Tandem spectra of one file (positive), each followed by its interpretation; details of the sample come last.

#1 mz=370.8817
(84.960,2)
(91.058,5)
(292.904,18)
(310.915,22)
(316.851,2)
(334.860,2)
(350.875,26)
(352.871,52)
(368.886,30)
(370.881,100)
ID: Likely inorganic or metal-containing ion. Eluted at 1.5 min.

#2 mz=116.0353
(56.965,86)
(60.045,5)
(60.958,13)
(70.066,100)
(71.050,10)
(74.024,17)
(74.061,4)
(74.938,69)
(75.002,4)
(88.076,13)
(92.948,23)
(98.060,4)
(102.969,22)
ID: Neutral losses: C2H2O to 74.024. Low-mass fragments fit 74.024 C2H4NO2+. No formula scored well. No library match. Eluted at 0.7 min.

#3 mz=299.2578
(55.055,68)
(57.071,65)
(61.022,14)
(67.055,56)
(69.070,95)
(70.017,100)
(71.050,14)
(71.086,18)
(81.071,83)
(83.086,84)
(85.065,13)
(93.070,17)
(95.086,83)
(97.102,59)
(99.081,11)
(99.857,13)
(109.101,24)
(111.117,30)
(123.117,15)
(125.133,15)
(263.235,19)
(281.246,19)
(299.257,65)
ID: Composition C18H35O3+; not identified further. Eluted at 7.1 min.
Annotated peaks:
  55.055 C4H7+
  57.071 C4H9+
  67.055 C5H7+
  69.070 C5H9+
  71.050 C4H7O+
  71.086 C5H11+
  81.071 C6H9+
  83.086 C6H11+
  85.065 C5H9O+
  93.070 C7H9+
  95.086 C7H11+
  97.102 C7H13+
  99.081 C6H11O+
  109.101 C8H13+
  111.117 C8H15+
  123.117 C9H15+
  125.133 C9H17+
  299.257 precursor

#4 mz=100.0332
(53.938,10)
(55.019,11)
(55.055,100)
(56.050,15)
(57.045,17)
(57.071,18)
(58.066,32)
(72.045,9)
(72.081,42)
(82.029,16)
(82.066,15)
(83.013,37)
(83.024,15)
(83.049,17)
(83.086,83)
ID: Low-mass fragments fit 55.055 C4H7+. No formula scored well. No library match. Eluted at 7.8 min.

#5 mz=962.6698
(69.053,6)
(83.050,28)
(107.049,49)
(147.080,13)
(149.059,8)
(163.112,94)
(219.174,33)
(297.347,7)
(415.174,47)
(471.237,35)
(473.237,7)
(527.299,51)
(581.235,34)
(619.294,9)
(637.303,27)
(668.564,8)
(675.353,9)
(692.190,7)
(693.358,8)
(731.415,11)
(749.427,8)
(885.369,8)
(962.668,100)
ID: Low-mass fragments fit 107.049 C7H7O+, 83.050 C5H7O+. No formula scored well. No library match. Eluted at 9.5 min.

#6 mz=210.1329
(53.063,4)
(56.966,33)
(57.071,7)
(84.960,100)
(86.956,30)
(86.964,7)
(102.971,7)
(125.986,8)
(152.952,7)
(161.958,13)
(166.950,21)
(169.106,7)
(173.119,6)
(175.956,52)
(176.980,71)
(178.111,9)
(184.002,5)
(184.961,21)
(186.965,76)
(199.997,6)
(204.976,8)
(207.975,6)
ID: Likely inorganic or metal-containing ion. Eluted at 7.2 min.

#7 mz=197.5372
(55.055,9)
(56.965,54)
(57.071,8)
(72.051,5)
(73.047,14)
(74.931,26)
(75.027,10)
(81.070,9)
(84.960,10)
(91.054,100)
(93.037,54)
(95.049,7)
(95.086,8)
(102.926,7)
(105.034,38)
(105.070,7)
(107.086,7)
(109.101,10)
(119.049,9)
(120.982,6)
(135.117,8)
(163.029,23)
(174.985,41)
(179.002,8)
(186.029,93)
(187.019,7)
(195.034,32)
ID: No formula scored well. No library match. Eluted at 6.0 min.

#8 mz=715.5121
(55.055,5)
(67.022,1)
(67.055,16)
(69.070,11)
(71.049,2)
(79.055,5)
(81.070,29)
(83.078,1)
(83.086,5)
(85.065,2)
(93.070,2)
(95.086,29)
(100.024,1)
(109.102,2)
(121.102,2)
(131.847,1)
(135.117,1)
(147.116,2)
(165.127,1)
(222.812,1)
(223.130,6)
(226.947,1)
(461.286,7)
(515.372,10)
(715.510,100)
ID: Low-mass fragments fit 147.116 C11H15+, 121.102 C9H13+, 109.102 C8H13+, 95.086 C7H11+, 93.070 C7H9+, 85.065 C5H9O+, 83.086 C6H11+, 81.070 C6H9+, 79.055 C6H7+, 71.049 C4H7O+, 69.070 C5H9+, 67.055 C5H7+, 55.055 C4H7+. Tentative formulas, best first: C41H72NaO8+ 0.08. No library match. Eluted at 9.9 min.

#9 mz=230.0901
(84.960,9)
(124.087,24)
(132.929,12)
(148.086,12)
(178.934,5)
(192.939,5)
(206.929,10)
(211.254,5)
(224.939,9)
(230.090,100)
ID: Low-mass fragments fit 148.086 C8H10N3+, 124.087 C6H10N3+. No formula scored well. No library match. Eluted at 2.7 min.

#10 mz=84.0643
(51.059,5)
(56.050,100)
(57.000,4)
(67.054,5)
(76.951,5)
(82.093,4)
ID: No formula scored well. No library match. Eluted at 7.7 min.

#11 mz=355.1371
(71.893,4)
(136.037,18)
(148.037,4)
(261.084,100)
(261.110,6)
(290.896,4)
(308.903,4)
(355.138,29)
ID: Best ion formula, uncertain: C16H20N4NaO4+. Eluted at 4.3 min.
Annotated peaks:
  136.037 C5H7NNaO2+
  148.037 C6H7NNaO2+
  261.084 C11H14N2NaO4+ loss of C5H6N2
  261.110 C13H18NaO4+ loss of C3H2N4
  355.138 precursor

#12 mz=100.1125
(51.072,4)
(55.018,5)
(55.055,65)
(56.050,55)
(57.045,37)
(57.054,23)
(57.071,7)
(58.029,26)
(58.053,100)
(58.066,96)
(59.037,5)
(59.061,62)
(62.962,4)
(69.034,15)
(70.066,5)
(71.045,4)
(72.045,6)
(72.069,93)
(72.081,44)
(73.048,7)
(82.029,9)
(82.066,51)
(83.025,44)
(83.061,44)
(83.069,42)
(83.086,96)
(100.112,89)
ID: Ion C6H14N+, likely [M+H]+ of C6H13N; structure open. Eluted at 9.9 min.

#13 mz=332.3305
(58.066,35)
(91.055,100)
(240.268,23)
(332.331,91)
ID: Likely Benzyl-dimethyl-tetradecylammonium, CCCCCCCCCCCCCC[N+](C)(C)Cc1ccccc1 or a close isomer (C23H42N, [M]+). Likely class: Benzene and substituted derivatives. Eluted at 7.0 min.
Annotated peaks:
  58.066 C3H8N+
  91.055 C7H7+
  240.268 C16H34N+ loss of C7H8
  332.331 precursor
Chance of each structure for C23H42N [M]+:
  80% Benzyl-dimethyl-tetradecylammonium, CCCCCCCCCCCCCC[N+](C)(C)Cc1ccccc1
  20% not listed

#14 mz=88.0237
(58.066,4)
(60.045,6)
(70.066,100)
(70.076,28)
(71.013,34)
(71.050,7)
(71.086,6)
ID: No formula scored well. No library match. Eluted at 5.1 min.

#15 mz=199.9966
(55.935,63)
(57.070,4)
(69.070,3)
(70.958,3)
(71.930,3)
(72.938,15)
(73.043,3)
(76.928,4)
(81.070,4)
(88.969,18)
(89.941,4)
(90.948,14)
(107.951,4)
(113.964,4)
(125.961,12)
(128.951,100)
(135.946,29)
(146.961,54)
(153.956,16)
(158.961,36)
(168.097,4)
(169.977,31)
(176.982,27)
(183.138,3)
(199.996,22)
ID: Likely inorganic or metal-containing ion. Eluted at 7.0 min.

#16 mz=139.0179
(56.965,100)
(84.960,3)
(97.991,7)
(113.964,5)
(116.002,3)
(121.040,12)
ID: Reads as calcium adduct ion (CaC4H7N2O+). Eluted at 0.3 min.

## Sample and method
MS platform: Q Exactive Plus
Study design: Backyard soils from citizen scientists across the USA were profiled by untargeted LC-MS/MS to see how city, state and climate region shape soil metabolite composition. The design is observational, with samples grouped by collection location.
This injection: material: backyard soil; setting: city; state: OK; extract: methanol/dichloromethane/ethyl acetate/acetonitrile 1:1:1:1; method: C18 reverse phase, positive mode, Q Exactive Plus
Title: Universtiy of Oklahoma USA soils 2019
Accession: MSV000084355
